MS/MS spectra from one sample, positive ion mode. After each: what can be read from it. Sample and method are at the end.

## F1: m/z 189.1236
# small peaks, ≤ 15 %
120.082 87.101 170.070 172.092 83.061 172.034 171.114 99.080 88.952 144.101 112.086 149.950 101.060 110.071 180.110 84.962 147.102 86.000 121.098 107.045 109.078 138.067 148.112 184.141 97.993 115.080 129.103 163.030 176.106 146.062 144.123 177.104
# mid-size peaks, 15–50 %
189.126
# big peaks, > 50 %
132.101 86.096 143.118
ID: Composition C8H17N2O3+; not identified further. Likely class: Carboxylic acids and derivatives. A better scan would help confirm this. (p = 0.98). Elutes at 0.7 min.
Assigned peaks: 83.061: C4H7N2+; 86.096: C5H12N+; 99.080: C6H11O+ (C2H6N2O2 lost); 143.118: C7H15N2O+ (CH2O2 lost); 144.101: C7H14NO2+ (CH3NO lost); 189.126: C8H17N2O3+ precursor

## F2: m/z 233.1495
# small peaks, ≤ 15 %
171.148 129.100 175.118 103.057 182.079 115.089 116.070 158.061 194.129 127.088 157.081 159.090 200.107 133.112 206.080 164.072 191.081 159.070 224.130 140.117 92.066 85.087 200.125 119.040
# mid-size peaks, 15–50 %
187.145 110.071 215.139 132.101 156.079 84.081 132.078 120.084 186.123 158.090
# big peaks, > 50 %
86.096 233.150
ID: Ion C10H21N2O4+, likely [M+H]+ of C10H20N2O4; structure open. Likely class: Carboxylic acids and derivatives. (p = 0.83). Elutes at 0.7 min.
Assigned peaks: 84.081: C5H10N+; 86.096: C5H12N+; 116.070: C5H10NO2+; 127.088: C6H11N2O+; 187.145: C9H19N2O2+ (CH2O2 lost); 215.139: C10H19N2O3+ (H2O lost); 233.150: C10H21N2O4+ precursor

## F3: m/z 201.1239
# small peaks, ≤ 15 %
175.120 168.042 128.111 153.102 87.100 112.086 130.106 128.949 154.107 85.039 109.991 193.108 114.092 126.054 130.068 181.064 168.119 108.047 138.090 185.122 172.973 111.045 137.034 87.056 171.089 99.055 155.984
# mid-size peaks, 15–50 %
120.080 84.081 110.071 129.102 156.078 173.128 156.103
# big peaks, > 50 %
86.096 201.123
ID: Ion C9H17N2O3+, likely [M+H]+ of C9H16N2O3; structure open. Likely class: Carboxylic acids and derivatives. (p = 0.72). Elutes at 0.9 min.
Assigned peaks: 84.081: C5H10N+; 85.039: C3H5N2O+; 86.096: C5H12N+; 87.056: C3H7N2O+; 99.055: C4H7N2O+; 111.045: C6H7O2+ (C3H10N2O lost); 114.092: C6H12NO+ (C3H5NO2 lost); 120.080: C8H10N+ (CH7NO3 lost); 129.102: C6H13N2O+ (C3H4O2 lost); 153.102: C8H13N2O+ (CH4O2 lost); 156.103: C8H14NO2+ (CH3NO lost); 173.128: C8H17N2O2+ (CO lost); 201.123: C9H17N2O3+ precursor

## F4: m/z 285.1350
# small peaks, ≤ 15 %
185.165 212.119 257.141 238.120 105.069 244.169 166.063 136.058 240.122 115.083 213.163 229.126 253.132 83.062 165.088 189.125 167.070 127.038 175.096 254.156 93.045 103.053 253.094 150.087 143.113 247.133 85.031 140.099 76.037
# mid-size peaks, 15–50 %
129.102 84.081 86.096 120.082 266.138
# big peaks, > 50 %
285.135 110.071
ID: Tentatively CYCLO(-HIS-PHE), O=C1NC(Cc2cnc[nH]2)C(=O)NC1Cc1ccccc1 or a related isomer (C15H16N4O2, [M+H]+). Likely class: Carboxylic acids and derivatives. A better scan would help confirm this. (p = 0.54). Elutes at 1.0 min.
Assigned peaks: 84.081: C5H10N+; 86.096: C5H12N+; 93.045: C5H5N2+; 105.069: C8H9+; 110.071: C5H8N3+; 120.082: C8H10N+; 212.119: C13H14N3+ (C2H3NO2 lost); 238.120: C14H14N4+•; 257.141: C14H17N4O+ (CO lost); 285.135: C15H17N4O2+ precursor
Ranked candidates for C15H16N4O2 [M+H]+: CYCLO(-HIS-PHE), O=C1NC(Cc2cnc[nH]2)C(=O)NC1Cc1ccccc1 (0.54); none of these (0.46)

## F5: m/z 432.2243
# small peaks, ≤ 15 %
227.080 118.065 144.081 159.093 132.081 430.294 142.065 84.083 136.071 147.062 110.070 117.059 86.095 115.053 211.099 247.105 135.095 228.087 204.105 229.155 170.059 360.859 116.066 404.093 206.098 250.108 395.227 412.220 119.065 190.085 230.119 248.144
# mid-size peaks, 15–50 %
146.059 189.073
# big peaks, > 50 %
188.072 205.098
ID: Tentatively CC(C)CC(NC(=O)C(N)CC(N)=O)C(=O)NC(Cc1c[nH]c2ccccc12)C(=O)O or a related isomer (C21H29N5O5, [M+H]+). (p = 0.52). Elutes at 1.4 min.
Assigned peaks: 118.065: C8H8N+; 132.081: C9H10N+; 136.071: C3H10N3O3+; 142.065: C10H8N+; 144.081: C10H10N+; 146.059: C9H8NO+; 159.093: C10H11N2+; 188.072: C11H10NO2+; 205.098: C11H13N2O2+; 211.099: C12H11N4+; 229.155: C11H21N2O3+; 247.105: C8H15N4O5+
Ranked candidates for C21H29N5O5 [M+H]+: CC(C)CC(NC(=O)C(N)CC(N)=O)C(=O)NC(Cc1c[nH]c2ccccc12)C(=O)O (0.22); CCC(C)C(NC(=O)C(N)CC(N)=O)C(=O)NC(Cc1c[nH]c2ccccc12)C(=O)O (0.07); none of these (0.71)

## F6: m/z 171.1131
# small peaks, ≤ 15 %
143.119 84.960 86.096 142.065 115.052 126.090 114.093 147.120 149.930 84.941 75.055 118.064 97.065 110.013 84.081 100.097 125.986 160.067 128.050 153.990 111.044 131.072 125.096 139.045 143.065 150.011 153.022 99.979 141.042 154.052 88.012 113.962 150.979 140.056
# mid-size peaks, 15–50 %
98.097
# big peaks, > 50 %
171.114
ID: Ion C8H15N2O2+, likely [M+H]+ of C8H14N2O2; structure open. Elutes at 1.5 min.

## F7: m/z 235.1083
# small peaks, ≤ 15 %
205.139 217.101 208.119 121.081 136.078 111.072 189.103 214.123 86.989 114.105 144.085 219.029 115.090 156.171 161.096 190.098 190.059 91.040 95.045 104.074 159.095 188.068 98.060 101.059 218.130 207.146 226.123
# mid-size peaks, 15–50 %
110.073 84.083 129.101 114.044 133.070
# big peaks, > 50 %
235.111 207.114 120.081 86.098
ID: Losses from the precursor: CO to 207.114, CH2O2 to 189.103. Fragments with one fitting formula: 120.081 C8H10N+. Often a marker: 120.081 (phenylalanine immonium); isomers are possible. No confident formula. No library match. Elutes at 1.6 min.

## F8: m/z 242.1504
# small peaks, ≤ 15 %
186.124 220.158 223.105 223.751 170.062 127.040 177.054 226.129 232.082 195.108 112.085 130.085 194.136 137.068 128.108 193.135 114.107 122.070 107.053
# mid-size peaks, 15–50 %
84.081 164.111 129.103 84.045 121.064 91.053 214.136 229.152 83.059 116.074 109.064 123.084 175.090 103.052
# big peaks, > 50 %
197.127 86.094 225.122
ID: Composition C11H20N3O3+; not identified further. A better scan would help confirm this. Elutes at 2.0 min.

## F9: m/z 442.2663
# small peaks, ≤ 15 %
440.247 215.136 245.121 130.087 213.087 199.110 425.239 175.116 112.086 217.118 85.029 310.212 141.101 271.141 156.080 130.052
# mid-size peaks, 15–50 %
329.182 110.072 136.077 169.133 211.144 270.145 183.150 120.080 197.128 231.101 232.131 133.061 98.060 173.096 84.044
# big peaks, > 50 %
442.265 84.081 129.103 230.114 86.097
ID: Ion C20H36N5O6+, likely [M+H]+ of C20H35N5O6; structure open. (p = 0.78). Elutes at 2.3 min.
Assigned peaks: 84.044: C4H6NO+; 84.081: C5H10N+; 85.029: C4H5O2+; 86.097: C5H12N+; 98.060: C5H8NO+; 110.072: C5H8N3+; 112.086: C5H10N3+; 129.103: C6H13N2O+; 130.052: C8H6N2+•; 130.087: C6H12NO2+; 133.061: C4H9N2O3+; 136.077: C8H10NO+; 156.080: C11H10N+; 169.133: C9H17N2O+; 173.096: C12H13O+; 183.150: C10H19N2O+; 197.128: C10H17N2O2+; 199.110: C12H13N3+•; 211.144: C11H19N2O2+; 213.087: C9H13N2O4+; 217.118: C9H17N2O4+; 230.114: C9H16N3O4+; 231.101: C14H15O3+; 270.145: C12H20N3O4+; 271.141: C11H19N4O4+; 310.212: C16H28N3O3+; 329.182: C14H25N4O5+; 425.239: C20H33N4O6+ (NH3 lost); 442.265: C20H36N5O6+ precursor

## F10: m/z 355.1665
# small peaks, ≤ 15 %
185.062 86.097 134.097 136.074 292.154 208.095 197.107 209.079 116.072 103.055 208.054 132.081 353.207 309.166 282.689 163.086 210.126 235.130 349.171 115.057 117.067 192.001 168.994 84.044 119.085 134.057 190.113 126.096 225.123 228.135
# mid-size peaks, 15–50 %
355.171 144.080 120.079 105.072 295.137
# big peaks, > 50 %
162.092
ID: Ion C20H23N2O4+, likely [M+H]+ of C20H22N2O4; structure open. (p = 0.84). Elutes at 3.0 min.
Assigned peaks: 84.044: C4H6NO+; 86.097: C5H12N+; 103.055: C8H7+; 132.081: C9H10N+; 134.097: C9H12N+; 162.092: C10H12NO+; 163.086: C9H11N2O+; 197.107: C13H13N2+; 225.123: C11H17N2O3+
Ranked candidates for C20H22N2O4 [M+H]+: CC(=O)NC(Cc1ccccc1)C(=O)NC(Cc1ccccc1)C(=O)O (0.17); none of these (0.83)

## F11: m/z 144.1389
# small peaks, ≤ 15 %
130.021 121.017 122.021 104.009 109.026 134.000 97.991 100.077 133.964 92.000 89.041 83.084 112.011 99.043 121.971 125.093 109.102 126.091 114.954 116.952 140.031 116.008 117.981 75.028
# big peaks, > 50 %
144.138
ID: Ion formula probably C8H18NO+. Elutes at 3.1 min.

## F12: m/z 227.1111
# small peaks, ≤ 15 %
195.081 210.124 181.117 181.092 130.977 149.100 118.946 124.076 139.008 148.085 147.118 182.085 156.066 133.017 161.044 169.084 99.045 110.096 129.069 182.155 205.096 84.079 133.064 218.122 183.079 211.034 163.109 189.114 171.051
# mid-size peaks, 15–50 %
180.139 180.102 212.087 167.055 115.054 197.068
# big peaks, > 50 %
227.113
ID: Fragments with one fitting formula: 147.118 C11H15+, 99.045 C5H7O2+. No confident formula. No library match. Elutes at 3.1 min.

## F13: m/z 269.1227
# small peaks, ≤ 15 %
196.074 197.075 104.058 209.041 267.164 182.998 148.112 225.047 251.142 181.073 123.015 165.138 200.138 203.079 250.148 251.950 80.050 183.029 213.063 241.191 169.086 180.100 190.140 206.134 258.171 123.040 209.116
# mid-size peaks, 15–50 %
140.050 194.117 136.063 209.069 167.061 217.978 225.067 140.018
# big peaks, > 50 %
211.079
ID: Fragments with one fitting formula: 80.050 C5H6N+. No confident formula. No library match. Elutes at 3.2 min.

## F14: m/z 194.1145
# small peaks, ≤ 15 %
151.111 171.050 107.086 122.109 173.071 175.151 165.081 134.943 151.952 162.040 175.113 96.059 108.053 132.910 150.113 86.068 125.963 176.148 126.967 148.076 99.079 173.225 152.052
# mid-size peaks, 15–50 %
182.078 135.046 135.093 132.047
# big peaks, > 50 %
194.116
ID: Fragments with one fitting formula: 150.113 C6H16NO3+. No confident formula. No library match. Elutes at 3.3 min.

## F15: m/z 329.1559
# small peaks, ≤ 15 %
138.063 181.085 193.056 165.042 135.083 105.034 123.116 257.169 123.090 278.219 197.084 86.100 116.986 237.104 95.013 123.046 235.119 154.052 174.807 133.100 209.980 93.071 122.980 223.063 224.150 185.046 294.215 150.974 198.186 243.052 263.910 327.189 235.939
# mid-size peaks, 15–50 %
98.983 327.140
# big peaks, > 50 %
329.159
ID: Fragments with one fitting formula: 123.116 C9H15+, 95.013 C5H3O2+, 93.071 C7H9+. No confident formula. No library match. Elutes at 3.9 min.

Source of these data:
Source: Gordonibacter pamelaeae
MS platform: maXis
Study design: Thirty isolates of Eggerthella lenta and a few related species were grown for 72 h in ISP2 medium with 1% arginine under anaerobic conditions. Each isolate was analysed in triplicate by untargeted LC-MS, with blanks included. The design compares metabolite profiles across strains.
Preparation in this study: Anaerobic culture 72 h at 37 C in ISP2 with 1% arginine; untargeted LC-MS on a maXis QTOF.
Strain: 3C
Medium: ISP2 with 1% arginine
Time: 72 h
Method: maXis
Setting: anaerobic, 37 C
Dataset: UCSF E lenta cultures of 30 isolates
Tags: culture
Accession: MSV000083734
